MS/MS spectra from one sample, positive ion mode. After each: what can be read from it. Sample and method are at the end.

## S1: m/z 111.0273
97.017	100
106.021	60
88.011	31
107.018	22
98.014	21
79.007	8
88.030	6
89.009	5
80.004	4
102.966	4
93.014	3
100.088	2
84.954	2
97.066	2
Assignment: Tentative composition C6H7S+. Much of the strong signal is not assigned to this ion. Eluted at 4.8 min.

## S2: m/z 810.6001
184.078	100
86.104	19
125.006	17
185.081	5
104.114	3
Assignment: Ion C46H85NO8P+, likely [M+H]+ of C46H84NO8P; structure open. Eluted at 4.8 min.
Peaks: 184.078: C12H10NO+

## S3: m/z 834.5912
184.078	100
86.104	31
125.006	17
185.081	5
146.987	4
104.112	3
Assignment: Tentatively the lipid PC 40:7 (C48H82NO8P, [M+H]+). What was isolated is the M+2 isotope of that ion. Eluted at 5.2 min.

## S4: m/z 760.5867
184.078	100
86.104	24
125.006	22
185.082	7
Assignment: Ion C42H83NO8P+, likely [M+H]+ of C42H82NO8P; structure open. Class: Glycerophospholipids. A better scan would help confirm this. Eluted at 5.2 min.
Peaks: 184.078: C12H10NO+

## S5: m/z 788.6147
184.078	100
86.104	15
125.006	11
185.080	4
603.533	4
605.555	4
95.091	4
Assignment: Probably PC 36:1, C44H86NO8P, as [M+H]+. Eluted at 9.0 min.
Peaks: 184.078: C12H10NO+

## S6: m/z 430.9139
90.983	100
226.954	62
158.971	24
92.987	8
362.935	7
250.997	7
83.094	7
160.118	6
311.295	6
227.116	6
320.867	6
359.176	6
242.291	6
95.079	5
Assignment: Likely inorganic or metal-containing ion. Eluted at 9.1 min.

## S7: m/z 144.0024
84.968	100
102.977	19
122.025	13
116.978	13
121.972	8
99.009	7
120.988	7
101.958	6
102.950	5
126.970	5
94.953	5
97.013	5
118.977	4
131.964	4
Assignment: Likely inorganic or metal-containing ion. Eluted at 9.1 min.

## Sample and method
Species: Mus musculus
MS platform: impact
Extract: organic (dichloromethane:methanol 3:1)
Time: 8 weeks post-infection
Treatment: uninfected control
Material: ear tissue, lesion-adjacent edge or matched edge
Dataset: Leishmania major ear infection Apr 2017
